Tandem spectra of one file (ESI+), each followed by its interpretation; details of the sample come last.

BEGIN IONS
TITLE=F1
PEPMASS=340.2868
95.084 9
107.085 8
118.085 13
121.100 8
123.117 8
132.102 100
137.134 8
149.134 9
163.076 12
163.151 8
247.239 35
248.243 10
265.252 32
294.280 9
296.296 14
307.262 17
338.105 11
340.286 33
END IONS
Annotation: Ion C20H38NO3+, likely [M+H]+ of C20H37NO3; structure open. Confidence 0.71. It comes off at 419 s.
Fragment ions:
95.084 = C7H11+
107.085 = C8H11+
118.085 = C5H12NO2+
121.100 = C9H13+
123.117 = C9H15+
132.102 = C6H14NO2+
163.076 = C10H11O2+ (loss of C10H27NO)
247.239 = C18H31+ (loss of C2H7NO3)
265.252 = C18H33O+ (loss of C2H5NO2)
294.280 = C19H36NO+ (loss of CH2O2)
296.296 = C19H38NO+ (loss of CO2)
340.286 = C20H38NO3+ (precursor)

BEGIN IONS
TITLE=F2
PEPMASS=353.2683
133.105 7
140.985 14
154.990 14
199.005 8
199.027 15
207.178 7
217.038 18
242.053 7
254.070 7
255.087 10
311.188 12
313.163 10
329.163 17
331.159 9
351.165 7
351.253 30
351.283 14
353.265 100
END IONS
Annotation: Best ion formula, uncertain: C21H37O4+. This scan alone may not settle the call. It comes off at 428 s.

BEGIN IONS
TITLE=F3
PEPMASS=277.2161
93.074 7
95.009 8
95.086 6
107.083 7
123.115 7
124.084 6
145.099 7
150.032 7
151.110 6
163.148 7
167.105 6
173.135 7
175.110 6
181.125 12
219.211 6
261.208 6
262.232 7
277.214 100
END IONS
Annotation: Best ion formula, uncertain: C18H29O2+. This scan alone may not settle the call. It comes off at 429 s.

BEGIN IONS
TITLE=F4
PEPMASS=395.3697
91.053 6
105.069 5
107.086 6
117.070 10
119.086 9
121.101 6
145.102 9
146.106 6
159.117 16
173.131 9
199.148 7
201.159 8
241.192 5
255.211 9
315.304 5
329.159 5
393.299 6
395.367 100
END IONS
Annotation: Ion C29H47+, likely [M+H-2H2O]+ of C29H50O2; structure open. Likely class: Steroids and steroid derivatives. This scan alone may not settle the call. Confidence 0.78. It comes off at 429 s.
Fragment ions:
91.053 = C7H7+
105.069 = C8H9+
107.086 = C8H11+
117.070 = C9H9+
119.086 = C9H11+
121.101 = C9H13+
145.102 = C11H13+
159.117 = C12H15+
173.131 = C13H17+
199.148 = C15H19+ (loss of C14H28)
241.192 = C18H25+ (loss of C11H22)
255.211 = C19H27+ (loss of C10H20)
315.304 = C23H39+ (loss of C6H8)
395.367 = C29H47+ (precursor)

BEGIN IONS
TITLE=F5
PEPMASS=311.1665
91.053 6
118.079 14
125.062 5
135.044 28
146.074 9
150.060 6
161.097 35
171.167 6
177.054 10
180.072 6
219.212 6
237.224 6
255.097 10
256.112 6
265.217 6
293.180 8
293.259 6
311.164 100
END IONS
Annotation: Tentatively Avobenzone, COc1ccc(C(=O)CC(=O)c2ccc(C(C)(C)C)cc2)cc1 or a related isomer (C20H22O3, [M+H]+). It comes off at 429 s.

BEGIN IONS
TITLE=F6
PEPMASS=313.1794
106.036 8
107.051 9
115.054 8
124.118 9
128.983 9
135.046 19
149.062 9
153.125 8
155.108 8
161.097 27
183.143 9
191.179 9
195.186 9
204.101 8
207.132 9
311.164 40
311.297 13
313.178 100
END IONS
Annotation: Best ion formula, uncertain: C20H25O3+. It comes off at 430 s.

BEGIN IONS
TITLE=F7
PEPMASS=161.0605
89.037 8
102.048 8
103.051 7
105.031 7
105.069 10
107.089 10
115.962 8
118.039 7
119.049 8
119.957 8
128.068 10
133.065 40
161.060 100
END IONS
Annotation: Ion C10H9O2+, likely [M+H]+ of C10H8O2; structure open. Confidence 0.90. It comes off at 431 s.
Possible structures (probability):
3-methyl-1-benzofuran-4-carbaldehyde, Cc1coc2cccc(C=O)c12 as [M+H]+: 0.12
2H-chromene-7-carbaldehyde, O=Cc1ccc2c(c1)OCC=C2 as [M+H]+: 0.09
7-methyl-1-benzofuran-5-carbaldehyde, Cc1cc(C=O)cc2ccoc12 as [M+H]+: 0.09
3-Methoxycinnamic acid, COc1cccc(C=CC(=O)O)c1 as [M+H-H2O]+: 0.04
something else: 0.66
Fragment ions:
89.037 = C7H5+ (loss of C3H4O2)
105.031 = C7H5O+ (loss of C3H4O)
105.069 = C8H9+ (loss of C2O2)
119.049 = C8H7O+ (loss of C2H2O)
133.065 = C9H9O+ (loss of CO)
161.060 = C10H9O2+ (precursor)

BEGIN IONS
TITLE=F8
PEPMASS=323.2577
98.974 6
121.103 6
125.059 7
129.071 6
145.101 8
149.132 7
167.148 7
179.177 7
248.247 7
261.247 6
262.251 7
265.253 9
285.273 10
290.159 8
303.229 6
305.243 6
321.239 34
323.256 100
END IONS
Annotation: Best ion formula, uncertain: C20H35O3+. It comes off at 432 s.

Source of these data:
Sample origin: Homo sapiens
MS platform: maXis
Sample: material: skin swab
Study: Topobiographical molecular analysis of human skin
